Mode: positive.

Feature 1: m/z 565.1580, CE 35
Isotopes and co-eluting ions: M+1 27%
271.111	100	C20H15O+
272.203	7
403.176	5	C22H27O7+
433.136	51	C18H25O12+
434.067	5
ID: Best ion formula, uncertain: C26H29O14+. A better scan would help confirm this. Confidence 0.82. Eluted at 46.6 min.
Ranked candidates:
  Apiin, O=c1cc(-c2ccc(O)cc2)oc2cc(OC3OC(CO)C(O)C(O)C3OC3OCC(O)(CO)C3O)cc(O)c12 as [M+H]+ 0.19
  Pelargonidin 3-lathyroside, OCC1OC(Oc2cc3c(O)cc(O)cc3[o+]c2-c2ccc(O)cc2)C(OC2OCC(O)C(O)C2O)C(O)C1O as [M]+ 0.03
  something else 0.78

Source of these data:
Listed for the study as a whole: Petroselinum crispum, blank sample
Acquired on: LTQ-FT (Thermo Fisher Scientific)
Run details: cultivar: Paramount; tissue: root; treatment: cultivation shelf grown, 34S labeled; organism: Petroselinum crispum
Dataset: LC-MS analysis of parsley
